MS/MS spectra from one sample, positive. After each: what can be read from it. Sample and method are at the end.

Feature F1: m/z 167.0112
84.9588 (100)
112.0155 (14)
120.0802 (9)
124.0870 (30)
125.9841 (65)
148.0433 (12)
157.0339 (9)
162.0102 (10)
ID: Reads as inorganic or metal-containing ion. Confidence 0.80. Retention 6.6 min.

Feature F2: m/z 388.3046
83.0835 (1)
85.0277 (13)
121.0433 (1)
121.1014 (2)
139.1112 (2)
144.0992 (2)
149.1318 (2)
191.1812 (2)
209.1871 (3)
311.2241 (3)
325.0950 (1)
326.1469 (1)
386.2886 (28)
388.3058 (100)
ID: Candidate ion formulas, none certain: C21H42NO5+ (score 0.58, explains 47%). Assuming C21H42NO5+: fragment formulas: 209.1871 C14H25O+, 149.1318 C11H17+, 139.1112 C9H15O+, 121.1014 C9H13+, 85.0277 C4H5O2+. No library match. Retention 6.7 min.

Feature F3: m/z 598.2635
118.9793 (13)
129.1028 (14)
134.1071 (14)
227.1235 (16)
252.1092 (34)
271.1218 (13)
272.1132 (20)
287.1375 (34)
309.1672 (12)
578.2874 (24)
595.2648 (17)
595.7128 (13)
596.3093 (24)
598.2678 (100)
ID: Low-mass fragments fit 129.1028 C6H13N2O+. No confident formula. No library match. Retention 6.2 min.

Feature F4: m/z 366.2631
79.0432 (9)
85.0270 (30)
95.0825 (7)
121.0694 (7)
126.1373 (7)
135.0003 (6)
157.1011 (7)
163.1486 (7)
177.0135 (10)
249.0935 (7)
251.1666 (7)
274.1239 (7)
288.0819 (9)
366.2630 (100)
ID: Tentative composition C21H36NO4+. Retention 6.8 min.

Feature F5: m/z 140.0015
79.0208 (15)
81.0246 (14)
95.0834 (14)
98.9732 (100) = H3O4S+ (C2H3N lost)
99.1272 (5)
116.9920 (18)
118.9655 (10)
119.0630 (11)
134.9968 (14)
ID: Ion formula C2H6NO4S+; adduct and structure open. A better scan would help confirm this. Confidence 0.91. Retention 6.9 min.

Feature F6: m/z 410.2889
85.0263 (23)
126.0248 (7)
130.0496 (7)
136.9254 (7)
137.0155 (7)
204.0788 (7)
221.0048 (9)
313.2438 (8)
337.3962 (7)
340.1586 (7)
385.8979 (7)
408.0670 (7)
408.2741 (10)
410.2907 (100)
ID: Tentative composition C23H40NO5+. Retention 6.7 min.

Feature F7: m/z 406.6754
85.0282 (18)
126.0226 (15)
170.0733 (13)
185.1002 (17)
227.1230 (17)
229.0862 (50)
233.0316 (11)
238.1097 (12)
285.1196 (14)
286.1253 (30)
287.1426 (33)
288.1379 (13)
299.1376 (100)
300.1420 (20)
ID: Low-mass fragments fit 85.0282 C4H5O2+. No confident formula. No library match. Retention 6.7 min.

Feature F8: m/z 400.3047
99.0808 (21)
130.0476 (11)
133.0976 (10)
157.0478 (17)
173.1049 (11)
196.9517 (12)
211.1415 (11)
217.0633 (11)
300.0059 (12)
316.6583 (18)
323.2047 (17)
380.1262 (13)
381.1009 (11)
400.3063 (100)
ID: Tentative composition C22H42NO5+. Retention 6.6 min.

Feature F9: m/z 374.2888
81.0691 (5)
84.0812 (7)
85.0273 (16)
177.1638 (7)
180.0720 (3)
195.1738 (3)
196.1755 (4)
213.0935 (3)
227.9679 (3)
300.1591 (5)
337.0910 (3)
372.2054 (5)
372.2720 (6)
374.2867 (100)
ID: Low-mass fragments fit 84.0812 C5H10N+, 81.0691 C6H9+. Commonly read as 84.0812 (lysine or pipecolate immonium), though other structures fit. Candidate ion formulas, none certain: C20H40NO5+ (score 0.32, explains 42%). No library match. Retention 6.3 min.

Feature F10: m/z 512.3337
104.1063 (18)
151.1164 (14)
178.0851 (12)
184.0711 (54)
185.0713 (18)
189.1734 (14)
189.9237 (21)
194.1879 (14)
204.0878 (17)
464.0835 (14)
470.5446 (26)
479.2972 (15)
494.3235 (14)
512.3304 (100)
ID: Tentative composition C24H51NO8P+. Retention 6.6 min.

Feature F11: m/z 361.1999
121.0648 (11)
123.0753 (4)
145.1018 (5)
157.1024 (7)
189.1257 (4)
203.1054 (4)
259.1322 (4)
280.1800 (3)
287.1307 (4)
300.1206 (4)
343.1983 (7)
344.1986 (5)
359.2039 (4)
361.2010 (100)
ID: C21H29O5+; most likely C21H28O5 as [M+H]+. No structure assigned. Retention 5.7 min.

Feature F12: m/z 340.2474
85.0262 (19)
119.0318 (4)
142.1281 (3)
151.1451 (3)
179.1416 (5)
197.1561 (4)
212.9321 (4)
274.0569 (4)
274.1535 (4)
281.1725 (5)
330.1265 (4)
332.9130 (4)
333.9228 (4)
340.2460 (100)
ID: Ion formula C19H34NO4+; adduct and structure open. Retention 6.5 min.

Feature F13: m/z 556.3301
126.0226 (24)
166.0606 (13)
175.1452 (13)
271.2113 (21)
297.2188 (15) = C21H29O+
395.3015 (21)
502.2989 (39) = C29H44NO4S+ (3 H2O lost)
503.3083 (18)
504.3183 (29)
505.3151 (18)
520.3103 (100) = C29H46NO5S+ (2 H2O lost)
521.3156 (29)
522.3239 (56)
554.3404 (14)
ID: Tentative composition C29H50NO7S+. Confidence 0.57. Retention 6.2 min.

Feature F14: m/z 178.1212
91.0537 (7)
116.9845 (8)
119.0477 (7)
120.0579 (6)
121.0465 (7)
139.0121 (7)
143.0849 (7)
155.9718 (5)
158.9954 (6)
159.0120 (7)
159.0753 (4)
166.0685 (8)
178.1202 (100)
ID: Tentative composition C11H16NO+. A better scan would help confirm this. Retention 5.8 min.

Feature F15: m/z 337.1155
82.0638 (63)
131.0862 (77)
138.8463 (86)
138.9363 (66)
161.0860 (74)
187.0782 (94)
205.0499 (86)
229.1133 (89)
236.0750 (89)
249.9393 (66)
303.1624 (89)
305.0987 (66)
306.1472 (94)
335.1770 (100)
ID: Tentative composition C17H18N2NaO4+. This ion alone may not settle the call. Retention 6.0 min.

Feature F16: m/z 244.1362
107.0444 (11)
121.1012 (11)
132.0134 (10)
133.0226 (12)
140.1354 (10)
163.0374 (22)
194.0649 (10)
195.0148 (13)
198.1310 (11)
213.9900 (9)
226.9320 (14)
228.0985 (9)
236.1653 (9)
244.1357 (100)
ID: Precursor loses CH2O2 to 198.1310. Low-mass fragments fit 121.1012 C9H13+. No confident formula. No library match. Retention 5.8 min.

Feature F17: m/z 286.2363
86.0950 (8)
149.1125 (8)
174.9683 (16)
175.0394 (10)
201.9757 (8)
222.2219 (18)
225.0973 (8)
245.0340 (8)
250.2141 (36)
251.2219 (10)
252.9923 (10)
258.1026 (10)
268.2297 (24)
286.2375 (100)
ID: C16H32NO3+; most likely C16H31NO3 as [M+H]+. No structure assigned. Retention 5.7 min.

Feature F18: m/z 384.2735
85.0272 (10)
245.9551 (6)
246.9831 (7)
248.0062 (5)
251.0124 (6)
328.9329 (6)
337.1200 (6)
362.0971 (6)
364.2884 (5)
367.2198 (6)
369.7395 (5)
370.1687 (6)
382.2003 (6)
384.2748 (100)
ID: Tentative composition C21H38NO5+. Retention 6.5 min.

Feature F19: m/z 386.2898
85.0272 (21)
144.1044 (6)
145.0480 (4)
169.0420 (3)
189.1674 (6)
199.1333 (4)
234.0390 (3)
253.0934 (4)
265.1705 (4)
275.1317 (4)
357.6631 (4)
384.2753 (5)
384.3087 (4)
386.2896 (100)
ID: Tentative composition C21H40NO5+. Retention 6.7 min.

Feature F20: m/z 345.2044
95.0835 (2)
97.0637 (20) = C6H9O+
105.0709 (3)
109.0639 (23) = C7H9O+
118.0640 (2)
123.0804 (5) = C8H11O+
137.0961 (2) = C9H13O+
157.0966 (2)
161.0163 (2)
189.1253 (2) = C13H17O+ (C8H12O3 lost)
253.1933 (2) = C19H25+ (C2H4O4 lost)
261.1490 (3) = C16H21O3+ (C5H8O lost)
327.1920 (3) = C21H27O3+ (H2O lost)
345.2045 (100) = precursor
ID: C21H29O4+; most likely C21H28O4 as [M+H]+. No structure assigned. Confidence 0.83. Retention 6.4 min.
Candidates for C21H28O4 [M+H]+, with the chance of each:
CC(=O)OC1C(=O)CC2C3CCC4=CC(=O)CCC4(C)C3CCC12C: 0.10
CC12CCC(=O)C=C1CCC1C2CCC2(C)C(C(=O)C(=O)O)CCC12: 0.06
CC(=O)OC1CCC2C3CCC4=CC(=O)CCC4(C)C3CCC12C=O: 0.06
CC12CCC(=O)C=C1CCC1C2CCC2(C=O)C(C(=O)CO)CCC12: 0.04
CC(=O)C1(O)CC(=O)C2C3CCC4=CC(=O)CCC4(C)C3CCC21C: 0.04
something else: 0.70

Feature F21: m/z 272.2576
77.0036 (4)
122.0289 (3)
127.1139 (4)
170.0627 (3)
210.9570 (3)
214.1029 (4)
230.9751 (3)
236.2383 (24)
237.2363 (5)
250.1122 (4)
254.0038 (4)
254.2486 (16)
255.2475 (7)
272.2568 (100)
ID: Ion formula C16H34NO2+; adduct and structure open. Retention 5.6 min.

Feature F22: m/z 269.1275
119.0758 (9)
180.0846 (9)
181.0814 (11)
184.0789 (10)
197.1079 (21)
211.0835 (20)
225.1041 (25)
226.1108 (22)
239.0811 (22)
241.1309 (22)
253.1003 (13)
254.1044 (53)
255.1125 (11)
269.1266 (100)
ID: C16H17N2O2+; most likely C16H16N2O2 as [M+H]+. No structure assigned. Retention 6.4 min.

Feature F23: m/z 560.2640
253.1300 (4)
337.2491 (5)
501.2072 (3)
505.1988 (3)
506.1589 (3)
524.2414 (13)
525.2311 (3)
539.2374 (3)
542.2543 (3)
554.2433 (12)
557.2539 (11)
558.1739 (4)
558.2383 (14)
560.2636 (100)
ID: Precursor loses H2O to 542.2543, 2 H2O to 524.2414. No confident formula. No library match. Retention 5.9 min.

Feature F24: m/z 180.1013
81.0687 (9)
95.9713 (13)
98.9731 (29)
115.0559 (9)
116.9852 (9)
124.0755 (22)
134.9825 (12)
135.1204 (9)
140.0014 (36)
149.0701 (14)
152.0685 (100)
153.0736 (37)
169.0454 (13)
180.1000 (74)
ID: C10H14NO2+; most likely C10H13NO2 as [M+H]+. No structure assigned. Retention 6.1 min.

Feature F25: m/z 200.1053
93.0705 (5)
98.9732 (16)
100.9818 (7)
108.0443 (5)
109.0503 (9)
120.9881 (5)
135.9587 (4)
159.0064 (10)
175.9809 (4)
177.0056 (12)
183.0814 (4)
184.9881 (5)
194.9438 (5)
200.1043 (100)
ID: Tentative composition C11H15NNaO+. This ion alone may not settle the call. Retention 6.6 min.

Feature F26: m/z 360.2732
85.0280 (14) = C4H5O2+
86.0318 (2)
97.0995 (1) = C7H13+
123.1152 (2) = C9H15+
144.1052 (2)
163.1458 (4)
181.1569 (1) = C12H21O+ (C7H17NO4 lost)
204.9494 (1)
256.9650 (1)
283.1893 (3) = C16H27O4+ (C3H11NO lost)
284.1858 (2)
298.1549 (1)
341.1268 (2)
360.2737 (100) = precursor
ID: Tentative composition C19H38NO5+. Confidence 0.83. Retention 5.8 min.

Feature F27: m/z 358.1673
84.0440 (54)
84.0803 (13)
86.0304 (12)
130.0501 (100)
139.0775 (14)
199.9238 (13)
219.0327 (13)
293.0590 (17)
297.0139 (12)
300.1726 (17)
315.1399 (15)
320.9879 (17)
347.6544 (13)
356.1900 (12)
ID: Low-mass fragments fit 84.0803 C5H10N+, 84.0440 C4H6NO+. Commonly read as 84.0440 (glutamate or glutamine fragment), though other structures fit. No confident formula. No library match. Retention 6.7 min.

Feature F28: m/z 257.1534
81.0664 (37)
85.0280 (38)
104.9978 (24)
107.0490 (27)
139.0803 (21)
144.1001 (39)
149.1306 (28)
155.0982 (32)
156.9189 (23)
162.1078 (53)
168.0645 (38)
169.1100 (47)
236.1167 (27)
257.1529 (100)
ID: Tentative composition C17H21O2+. A better scan would help confirm this. Some main peaks are unassigned, so the spectrum may be mixed. Retention 6.0 min.

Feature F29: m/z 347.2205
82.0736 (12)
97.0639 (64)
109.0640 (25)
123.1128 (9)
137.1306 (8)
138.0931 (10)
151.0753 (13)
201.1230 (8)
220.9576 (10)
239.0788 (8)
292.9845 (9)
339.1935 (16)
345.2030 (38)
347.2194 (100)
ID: C21H31O4+; most likely C21H30O4 as [M+H]+. No structure assigned. Retention 6.4 min.

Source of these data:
Sample origin: Mus musculus
Mass spectrometer: maXis
Health: autism spectrum disorder model
Project: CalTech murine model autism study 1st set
